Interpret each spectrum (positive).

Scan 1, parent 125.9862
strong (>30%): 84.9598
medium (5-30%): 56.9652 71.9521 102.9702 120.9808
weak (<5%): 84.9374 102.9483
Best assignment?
Reads as calcium adduct ion (CaC3H4NO2+). Confidence 0.65. It comes off at 4.7 min.

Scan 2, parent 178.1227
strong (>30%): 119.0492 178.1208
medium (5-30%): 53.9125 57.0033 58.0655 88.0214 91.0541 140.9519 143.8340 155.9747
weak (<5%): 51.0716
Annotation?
Precursor loses C3H9N to 119.0492. Small ions: 91.0541 C7H7+, 58.0655 C3H8N+. Possible markers: 91.0541 (benzyl or tropylium). No formula scored well. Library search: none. It comes off at 4.7 min.

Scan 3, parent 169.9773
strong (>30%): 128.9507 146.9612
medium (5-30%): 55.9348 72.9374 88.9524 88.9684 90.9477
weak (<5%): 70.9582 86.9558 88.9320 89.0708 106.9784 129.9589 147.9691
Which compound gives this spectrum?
Reads as inorganic or metal-containing ion. Confidence 0.80. It comes off at 4.7 min.

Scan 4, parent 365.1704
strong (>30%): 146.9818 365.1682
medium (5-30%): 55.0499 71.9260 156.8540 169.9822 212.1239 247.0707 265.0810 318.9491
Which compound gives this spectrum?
Ion C14H31NaO7P+, likely [M+Na]+ of C14H31O7P; structure open. This scan alone may not settle the call. Confidence 0.76. It comes off at 4.7 min.
Candidates for C14H31O7P [M+Na]+, with the chance of each: bis(2-butoxyethyl) 2-hydroxyethyl phosphate, CCCCOCCOP(=O)(OCCO)OCCOCCCC (0.33); something else (0.67)
Fragment ions: 365.1682 = precursor; 265.0810 = C8H19NaO6P+ (C6H12O lost); 247.0707 = C8H17NaO5P+ (C6H14O2 lost); 146.9818 = C2H5NaO4P+

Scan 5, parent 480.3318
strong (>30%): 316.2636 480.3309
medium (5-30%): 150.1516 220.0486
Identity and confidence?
Tentative composition C27H46NO6+. Confidence 0.84. It comes off at 4.8 min.
Fragment ions: 480.3309 = precursor; 316.2636 = C21H34NO+ (C6H12O5 lost)

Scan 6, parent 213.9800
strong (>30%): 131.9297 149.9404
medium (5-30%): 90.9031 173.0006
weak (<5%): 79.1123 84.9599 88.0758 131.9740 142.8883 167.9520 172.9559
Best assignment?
Reads as inorganic or metal-containing ion. Confidence 0.80. It comes off at 4.8 min.

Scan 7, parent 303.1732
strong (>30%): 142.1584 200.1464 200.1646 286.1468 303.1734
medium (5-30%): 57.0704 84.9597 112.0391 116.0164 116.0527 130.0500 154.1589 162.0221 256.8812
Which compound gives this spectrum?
[M+H]+ of C14H26N2O3S; probably 2-[(2-octyl-1,3-thiazolidine-4-carbonyl)amino]acetic acid, CCCCCCCCC1NC(C(=O)NCC(=O)O)CS1 or a near isomer. Confidence 0.72. It comes off at 4.8 min.
Candidates for C14H26N2O3S [M+H]+, with the chance of each: 2-[(2-octyl-1,3-thiazolidine-4-carbonyl)amino]acetic acid, CCCCCCCCC1NC(C(=O)NCC(=O)O)CS1 (0.72); something else (0.28)
Fragment ions: 303.1734 = precursor; 286.1468 = C14H24NO3S+ (NH3 lost); 200.1646 = C11H22NO2+ (C3H5NOS lost); 200.1464 = C11H22NS+ (C3H5NO3 lost); 162.0221 = C5H8NO3S+ (C9H19N lost); 154.1589 = C10H20N+ (C4H7NO3S lost); 142.1584 = C9H20N+ (C5H7NO3S lost); 130.0500 = C5H8NO3+ (C9H19NS lost); 116.0527 = C5H10NS+ (C9H17NO3 lost); 116.0164 = C4H6NOS+ (C10H21NO2 lost); 112.0391 = C5H6NO2+ (C9H21NOS lost); 57.0704 = C4H9+

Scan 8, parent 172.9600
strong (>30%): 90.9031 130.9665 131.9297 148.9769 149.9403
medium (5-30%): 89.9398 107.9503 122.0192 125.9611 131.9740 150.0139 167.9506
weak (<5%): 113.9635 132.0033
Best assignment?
Reads as inorganic or metal-containing ion. Confidence 0.80. It comes off at 4.8 min.

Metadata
Sample origin: Homo sapiens
Acquired on: Q Exactive
Preparation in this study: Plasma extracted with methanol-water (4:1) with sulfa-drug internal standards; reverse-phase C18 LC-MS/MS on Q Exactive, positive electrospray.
Time: Visit1
Clinical group: sleep deprivation
Material: blood plasma
Extract: methanol-water (4:1)
Sampling clock time: 5:20
Method: C18 positive mode Q Exactive
Dataset: ONR Primary - Human-Plasma
